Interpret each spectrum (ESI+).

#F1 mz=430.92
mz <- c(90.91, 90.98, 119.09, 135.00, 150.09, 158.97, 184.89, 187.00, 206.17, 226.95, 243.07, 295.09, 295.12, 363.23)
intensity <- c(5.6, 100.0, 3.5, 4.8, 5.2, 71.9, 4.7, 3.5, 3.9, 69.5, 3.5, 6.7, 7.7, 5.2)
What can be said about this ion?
Likely inorganic or metal-containing ion. It comes off at 7.3 min.

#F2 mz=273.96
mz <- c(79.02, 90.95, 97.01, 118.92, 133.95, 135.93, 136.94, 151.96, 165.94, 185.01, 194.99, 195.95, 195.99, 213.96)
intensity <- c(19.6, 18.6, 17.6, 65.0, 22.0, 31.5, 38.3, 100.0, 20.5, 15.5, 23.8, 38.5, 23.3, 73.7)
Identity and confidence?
Likely inorganic or metal-containing ion. It comes off at 8.4 min.

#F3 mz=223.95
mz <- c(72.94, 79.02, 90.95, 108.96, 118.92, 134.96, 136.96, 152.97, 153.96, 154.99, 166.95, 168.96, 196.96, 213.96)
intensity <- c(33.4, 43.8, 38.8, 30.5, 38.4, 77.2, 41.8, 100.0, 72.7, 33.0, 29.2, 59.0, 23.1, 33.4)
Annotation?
Likely inorganic or metal-containing ion. A better scan would help confirm this. It comes off at 8.1 min.

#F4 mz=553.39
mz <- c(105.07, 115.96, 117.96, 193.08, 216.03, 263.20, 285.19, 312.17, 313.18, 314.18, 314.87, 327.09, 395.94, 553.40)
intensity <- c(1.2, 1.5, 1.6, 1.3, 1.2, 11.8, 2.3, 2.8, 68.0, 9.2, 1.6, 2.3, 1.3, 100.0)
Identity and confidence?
Ion formula probably C30H58NaO5S+. It comes off at 5.8 min.
Ranked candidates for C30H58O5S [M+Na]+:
- Didodecyl 3,3'-sulphinylbispropionate, CCCCCCCCCCCCOC(=O)CC[S+]([O-])CCC(=O)OCCCCCCCCCCCC: 0.35
- none of these: 0.65

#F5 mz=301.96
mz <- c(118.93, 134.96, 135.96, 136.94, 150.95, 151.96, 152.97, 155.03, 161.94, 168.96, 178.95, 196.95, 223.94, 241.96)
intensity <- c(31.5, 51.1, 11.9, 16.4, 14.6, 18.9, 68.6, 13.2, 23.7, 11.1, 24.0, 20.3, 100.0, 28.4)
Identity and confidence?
Likely inorganic or metal-containing ion. It comes off at 8.3 min.

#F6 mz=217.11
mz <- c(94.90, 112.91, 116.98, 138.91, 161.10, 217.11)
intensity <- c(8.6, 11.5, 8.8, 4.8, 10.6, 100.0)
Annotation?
Likely inorganic or metal-containing ion. A better scan would help confirm this. It comes off at 5.9 min.

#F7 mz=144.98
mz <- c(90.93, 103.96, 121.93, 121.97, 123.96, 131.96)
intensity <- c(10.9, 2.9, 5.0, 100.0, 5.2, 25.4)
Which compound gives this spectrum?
Probably not a sample metabolite as such: chromium adduct ion, CrC2H7NO3+. A better scan would help confirm this. It comes off at 7.4 min.

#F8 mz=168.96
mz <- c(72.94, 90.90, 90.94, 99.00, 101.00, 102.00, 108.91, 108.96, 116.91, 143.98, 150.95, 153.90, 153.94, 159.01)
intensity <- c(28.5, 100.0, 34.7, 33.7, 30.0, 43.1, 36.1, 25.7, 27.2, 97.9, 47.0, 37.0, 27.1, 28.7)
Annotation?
Likely inorganic or metal-containing ion. A better scan would help confirm this. It comes off at 7.9 min.

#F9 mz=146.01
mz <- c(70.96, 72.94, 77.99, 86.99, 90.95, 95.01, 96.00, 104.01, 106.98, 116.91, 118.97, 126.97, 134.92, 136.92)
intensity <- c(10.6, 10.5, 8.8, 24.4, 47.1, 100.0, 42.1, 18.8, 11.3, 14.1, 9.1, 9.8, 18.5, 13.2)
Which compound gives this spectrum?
Likely inorganic or metal-containing ion. A better scan would help confirm this. It comes off at 8.4 min.

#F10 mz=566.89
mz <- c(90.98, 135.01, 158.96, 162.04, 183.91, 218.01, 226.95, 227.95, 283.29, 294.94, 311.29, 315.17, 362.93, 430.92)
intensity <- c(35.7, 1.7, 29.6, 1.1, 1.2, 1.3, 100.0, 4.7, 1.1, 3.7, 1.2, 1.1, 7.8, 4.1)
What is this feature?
Likely inorganic or metal-containing ion. It comes off at 7.7 min.

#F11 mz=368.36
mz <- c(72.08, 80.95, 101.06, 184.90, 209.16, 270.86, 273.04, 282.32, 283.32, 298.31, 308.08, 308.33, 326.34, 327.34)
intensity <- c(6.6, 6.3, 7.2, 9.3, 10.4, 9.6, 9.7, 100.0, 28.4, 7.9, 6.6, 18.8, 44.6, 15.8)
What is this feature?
Composition C23H46NO2+; not identified further. A better scan would help confirm this. It comes off at 5.8 min.

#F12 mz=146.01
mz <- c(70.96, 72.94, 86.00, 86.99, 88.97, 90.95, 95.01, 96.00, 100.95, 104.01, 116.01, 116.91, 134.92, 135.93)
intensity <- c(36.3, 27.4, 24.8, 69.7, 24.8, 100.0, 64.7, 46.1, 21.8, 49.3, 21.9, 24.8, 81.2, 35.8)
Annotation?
Likely inorganic or metal-containing ion. A better scan would help confirm this. It comes off at 7.9 min.

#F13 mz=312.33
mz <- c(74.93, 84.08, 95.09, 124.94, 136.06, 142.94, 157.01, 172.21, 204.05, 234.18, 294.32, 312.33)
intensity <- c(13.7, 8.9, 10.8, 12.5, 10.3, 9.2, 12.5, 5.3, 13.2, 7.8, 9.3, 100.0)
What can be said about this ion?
Ion formula probably C20H42NO+. A better scan would help confirm this. It comes off at 5.7 min.

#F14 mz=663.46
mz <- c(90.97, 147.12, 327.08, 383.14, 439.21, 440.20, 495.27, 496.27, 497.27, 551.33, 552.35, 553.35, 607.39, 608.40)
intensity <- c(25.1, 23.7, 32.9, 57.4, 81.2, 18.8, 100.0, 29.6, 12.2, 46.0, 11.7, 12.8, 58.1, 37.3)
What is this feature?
[M+H]+ of C42H63O4P, probably Tris(2,4-di-tert-butylphenyl)phosphate, CC(C)(C)c1ccc(OP(=O)(Oc2ccc(C(C)(C)C)cc2C(C)(C)C)Oc2ccc(C(C)(C)C)cc2C(C)(C)C)c(C(C)(C)C)c1. Class: Organic phosphoric acids and derivatives. It comes off at 6.9 min.
Ranked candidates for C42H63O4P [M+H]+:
- Tris(2,4-di-tert-butylphenyl)phosphate, CC(C)(C)c1ccc(OP(=O)(Oc2ccc(C(C)(C)C)cc2C(C)(C)C)Oc2ccc(C(C)(C)C)cc2C(C)(C)C)c(C(C)(C)C)c1: 0.79
- none of these: 0.21

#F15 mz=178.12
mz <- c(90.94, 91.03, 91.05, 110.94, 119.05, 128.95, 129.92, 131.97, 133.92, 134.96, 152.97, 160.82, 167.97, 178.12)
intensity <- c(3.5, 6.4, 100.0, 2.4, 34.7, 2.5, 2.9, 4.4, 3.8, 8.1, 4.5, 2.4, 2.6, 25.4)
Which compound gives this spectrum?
Ion formula probably C11H16NO+. A better scan would help confirm this. It comes off at 7.8 min.

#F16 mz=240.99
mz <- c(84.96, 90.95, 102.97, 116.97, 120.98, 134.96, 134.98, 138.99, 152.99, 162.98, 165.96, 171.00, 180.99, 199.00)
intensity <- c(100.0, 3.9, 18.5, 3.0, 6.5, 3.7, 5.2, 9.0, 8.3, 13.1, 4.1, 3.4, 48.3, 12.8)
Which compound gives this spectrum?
Likely inorganic or metal-containing ion. It comes off at 8.2 min.

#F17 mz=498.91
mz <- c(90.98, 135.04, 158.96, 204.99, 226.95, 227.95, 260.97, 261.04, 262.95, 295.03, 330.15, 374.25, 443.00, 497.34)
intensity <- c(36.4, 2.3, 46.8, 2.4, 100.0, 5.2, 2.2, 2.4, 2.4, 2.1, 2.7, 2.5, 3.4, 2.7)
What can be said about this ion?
Probably not a sample metabolite as such: salt cluster ion, C7H3O10F6Na6+. It comes off at 7.7 min.

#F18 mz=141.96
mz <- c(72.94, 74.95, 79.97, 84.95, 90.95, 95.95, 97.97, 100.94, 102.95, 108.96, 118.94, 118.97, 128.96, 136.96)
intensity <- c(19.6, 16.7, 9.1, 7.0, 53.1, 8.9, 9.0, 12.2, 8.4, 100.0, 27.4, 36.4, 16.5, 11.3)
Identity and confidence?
Likely inorganic or metal-containing ion. A better scan would help confirm this. It comes off at 7.9 min.

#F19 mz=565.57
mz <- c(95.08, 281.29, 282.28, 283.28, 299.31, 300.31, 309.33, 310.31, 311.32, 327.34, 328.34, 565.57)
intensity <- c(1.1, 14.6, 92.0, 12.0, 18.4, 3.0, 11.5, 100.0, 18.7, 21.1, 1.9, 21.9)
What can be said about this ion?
[M+H]+ of C36H72N2O2; probably N-[2-(hexadecanoylamino)ethyl]octadecanamide, CCCCCCCCCCCCCCCCCC(=O)NCCNC(=O)CCCCCCCCCCCCCCC or a near isomer. Class: Fatty Acyls. It comes off at 5.6 min.
Ranked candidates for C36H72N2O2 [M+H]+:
- N-[2-(hexadecanoylamino)ethyl]octadecanamide, CCCCCCCCCCCCCCCCCC(=O)NCCNC(=O)CCCCCCCCCCCCCCC: 0.73
- none of these: 0.27

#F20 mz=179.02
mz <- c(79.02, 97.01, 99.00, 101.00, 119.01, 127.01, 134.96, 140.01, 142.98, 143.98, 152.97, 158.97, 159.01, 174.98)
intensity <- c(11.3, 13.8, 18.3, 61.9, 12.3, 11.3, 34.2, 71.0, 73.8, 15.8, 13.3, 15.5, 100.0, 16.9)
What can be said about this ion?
Ion formula probably C4H12NaO2S2+. Another ion of the same compound would help confirm this. It comes off at 8.4 min.

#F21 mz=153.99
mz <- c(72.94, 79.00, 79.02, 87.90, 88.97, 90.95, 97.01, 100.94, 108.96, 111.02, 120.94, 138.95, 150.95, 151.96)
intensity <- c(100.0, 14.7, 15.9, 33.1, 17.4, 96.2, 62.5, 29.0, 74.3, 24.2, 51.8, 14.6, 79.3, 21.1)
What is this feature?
Likely inorganic or metal-containing ion. It comes off at 8.0 min.

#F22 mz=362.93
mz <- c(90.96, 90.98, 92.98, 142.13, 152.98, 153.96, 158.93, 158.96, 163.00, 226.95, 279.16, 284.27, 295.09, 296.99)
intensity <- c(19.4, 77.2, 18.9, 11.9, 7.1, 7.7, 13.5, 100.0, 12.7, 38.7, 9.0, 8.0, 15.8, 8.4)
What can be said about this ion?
Likely inorganic or metal-containing ion. It comes off at 6.9 min.

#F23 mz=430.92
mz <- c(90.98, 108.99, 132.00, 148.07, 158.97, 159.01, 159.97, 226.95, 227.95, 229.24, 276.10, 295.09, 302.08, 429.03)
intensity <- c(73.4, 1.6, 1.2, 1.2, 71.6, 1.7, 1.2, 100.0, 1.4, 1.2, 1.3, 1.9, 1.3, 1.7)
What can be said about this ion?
Likely inorganic or metal-containing ion. It comes off at 7.8 min.

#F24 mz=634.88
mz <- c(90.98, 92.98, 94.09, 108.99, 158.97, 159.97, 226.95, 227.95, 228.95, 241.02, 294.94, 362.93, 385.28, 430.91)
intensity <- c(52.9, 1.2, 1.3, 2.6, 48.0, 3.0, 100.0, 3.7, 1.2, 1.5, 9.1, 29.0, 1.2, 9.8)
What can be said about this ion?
Likely inorganic or metal-containing ion. It comes off at 7.8 min.

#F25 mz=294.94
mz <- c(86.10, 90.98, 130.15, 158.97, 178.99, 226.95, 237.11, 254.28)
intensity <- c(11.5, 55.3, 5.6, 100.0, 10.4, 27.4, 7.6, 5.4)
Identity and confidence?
Probably not a sample metabolite as such: salt cluster ion, C4O4F6Na3+. It comes off at 7.7 min.

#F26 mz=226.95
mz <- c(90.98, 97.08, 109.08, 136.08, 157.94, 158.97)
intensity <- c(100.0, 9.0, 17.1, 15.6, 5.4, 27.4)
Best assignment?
Probably not a sample metabolite as such: salt cluster ion, C3HO4F3Na3+. A better scan would help confirm this. It comes off at 7.8 min.

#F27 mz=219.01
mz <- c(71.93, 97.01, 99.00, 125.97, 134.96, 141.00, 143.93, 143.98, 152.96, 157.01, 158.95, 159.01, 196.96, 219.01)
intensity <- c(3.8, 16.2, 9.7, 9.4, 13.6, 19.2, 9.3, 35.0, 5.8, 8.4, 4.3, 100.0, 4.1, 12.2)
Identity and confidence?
Likely inorganic or metal-containing ion. A better scan would help confirm this. It comes off at 8.5 min.

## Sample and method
Mass spectrometer: Maxis II HD Bruker q-TOF
Run type: standard
Project: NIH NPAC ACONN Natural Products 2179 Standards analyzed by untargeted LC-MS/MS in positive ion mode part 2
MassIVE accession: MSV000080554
